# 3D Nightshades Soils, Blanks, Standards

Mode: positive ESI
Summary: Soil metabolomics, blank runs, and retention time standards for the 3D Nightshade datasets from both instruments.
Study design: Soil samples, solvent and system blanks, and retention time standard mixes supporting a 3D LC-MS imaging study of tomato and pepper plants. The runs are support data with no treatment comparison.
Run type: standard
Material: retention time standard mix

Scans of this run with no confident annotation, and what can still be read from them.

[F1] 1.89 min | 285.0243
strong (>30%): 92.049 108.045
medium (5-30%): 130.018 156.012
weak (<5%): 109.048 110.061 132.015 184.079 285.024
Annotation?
[M+H]+ of C10H9ClN4O2S, probably Sulfachloropyridazine, Nc1ccc(S(=O)(=O)Nc2ccc(Cl)nn2)cc1. (p = 0.83).
Possible structures for C10H9ClN4O2S [M+H]+ (probability): Sulfachloropyridazine, Nc1ccc(S(=O)(=O)Nc2ccc(Cl)nn2)cc1, p=0.83; Sulfaclozine, Nc1ccc(S(=O)(=O)Nc2cncc(Cl)n2)cc1, p=0.06; something else, p=0.11
Peaks: m/z 285.024 C10H10ClN4O2S+ precursor; m/z 156.012 C6H6NO2S+ (*S(=O)(=O)c1ccc(N)cc1); m/z 108.045 C6H6NO+; m/z 92.049 C6H6N+ (*c1ccc(N)cc1)

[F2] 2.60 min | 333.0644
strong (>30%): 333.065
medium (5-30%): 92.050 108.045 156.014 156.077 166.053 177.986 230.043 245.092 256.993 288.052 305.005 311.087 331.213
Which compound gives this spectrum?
[M+Na]+ of C12H14N4O4S, probably Sulfadimethoxine, COc1cc(NS(=O)(=O)c2ccc(N)cc2)nc(OC)n1. Another ion of the same compound would help confirm this. (p = 0.73).
Peaks: m/z 333.065 C12H14N4NaO4S+ precursor; m/z 245.092 C11H14N2NaO3+ loss of CN2OS; m/z 177.986 C4HN3NaO4+; m/z 108.045 C6H6NO+; m/z 92.050 C6H6N+ (*c1ccc(N)cc1)

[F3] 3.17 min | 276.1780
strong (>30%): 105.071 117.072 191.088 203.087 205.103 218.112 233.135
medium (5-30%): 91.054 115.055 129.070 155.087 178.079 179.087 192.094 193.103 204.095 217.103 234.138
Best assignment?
Composition C20H22N+; not identified further. Much of the strong signal is not assigned to this ion.

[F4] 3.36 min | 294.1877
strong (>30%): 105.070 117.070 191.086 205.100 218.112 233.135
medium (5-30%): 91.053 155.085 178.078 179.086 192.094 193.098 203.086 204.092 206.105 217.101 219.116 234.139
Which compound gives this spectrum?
Composition C20H24NO+; not identified further. Class: Dibenzocycloheptenes. (p = 1.00).
Peaks: m/z 217.101 C17H13+ loss of C3H11NO; m/z 205.100 C16H13+ loss of C4H11NO; m/z 191.086 C15H11+; m/z 179.086 C14H11+; m/z 155.085 C12H11+; m/z 117.070 C9H9+; m/z 105.070 C8H9+; m/z 91.053 C7H7+

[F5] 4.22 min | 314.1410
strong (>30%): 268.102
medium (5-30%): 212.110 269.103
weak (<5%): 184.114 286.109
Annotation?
Reads as calcium adduct ion (CaC17H24NO2+). (p = 0.59)

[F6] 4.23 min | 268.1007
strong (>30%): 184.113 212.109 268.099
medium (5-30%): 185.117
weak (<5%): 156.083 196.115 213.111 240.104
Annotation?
Formula candidates: C13H18NO3S+, score 0.73. Top candidate: [M+H]+ of C13H17NO3S. Under C13H18NO3S+: fragment formulas: 212.109 C11H18NOS+, 196.115 C11H18NS+.
